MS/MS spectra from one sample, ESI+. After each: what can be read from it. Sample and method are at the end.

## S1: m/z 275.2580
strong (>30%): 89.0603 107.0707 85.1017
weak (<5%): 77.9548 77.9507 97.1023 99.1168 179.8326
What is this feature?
Likely 2-(2-dodecoxyethoxy)ethanol, CCCCCCCCCCCCOCCOCCO or a close isomer (C16H34O3, [M+H]+). Likely class: Organooxygen compounds. RT = 501 s.
Peak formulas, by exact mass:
  85.1017 C6H13+
  107.0707 C4H11O3+
Ranked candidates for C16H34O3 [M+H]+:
  2-(2-dodecoxyethoxy)ethanol, CCCCCCCCCCCCOCCOCCO (76%)
  not listed (24%)

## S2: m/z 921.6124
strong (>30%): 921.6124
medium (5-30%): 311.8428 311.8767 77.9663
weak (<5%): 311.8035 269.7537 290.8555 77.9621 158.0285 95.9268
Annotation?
Tentative composition C46H90NaO16+. This ion alone may not settle the call. RT = 534 s

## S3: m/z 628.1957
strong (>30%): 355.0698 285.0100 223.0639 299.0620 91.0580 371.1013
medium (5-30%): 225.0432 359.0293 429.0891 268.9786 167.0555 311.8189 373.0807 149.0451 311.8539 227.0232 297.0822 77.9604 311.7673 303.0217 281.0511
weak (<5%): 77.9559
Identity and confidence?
Reads as siloxane background ion. RT = 550 s

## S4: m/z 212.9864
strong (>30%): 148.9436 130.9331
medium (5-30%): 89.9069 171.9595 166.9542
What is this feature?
Reads as inorganic or metal-containing ion. RT = 600 s

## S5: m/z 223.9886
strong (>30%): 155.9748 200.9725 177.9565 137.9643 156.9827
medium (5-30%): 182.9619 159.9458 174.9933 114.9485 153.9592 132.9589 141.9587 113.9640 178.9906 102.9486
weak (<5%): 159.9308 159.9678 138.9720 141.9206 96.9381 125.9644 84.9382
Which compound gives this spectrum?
Reads as inorganic or metal-containing ion. RT = 601 s

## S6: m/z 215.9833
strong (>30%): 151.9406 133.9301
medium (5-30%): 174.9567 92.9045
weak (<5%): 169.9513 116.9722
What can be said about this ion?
Reads as inorganic or metal-containing ion. RT = 602 s

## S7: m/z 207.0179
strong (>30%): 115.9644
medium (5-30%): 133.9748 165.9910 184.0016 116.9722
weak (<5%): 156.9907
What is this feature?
Reads as inorganic or metal-containing ion. RT = 611 s

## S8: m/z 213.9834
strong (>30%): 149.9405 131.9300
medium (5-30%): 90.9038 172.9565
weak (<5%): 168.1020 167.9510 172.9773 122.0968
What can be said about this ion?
Reads as inorganic or metal-containing ion. RT = 613 s

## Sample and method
Instrument: Q Exactive
Run type: standard
Material: siderophore standard mixture
Ph: 2
Dose: 100 uM iron
Data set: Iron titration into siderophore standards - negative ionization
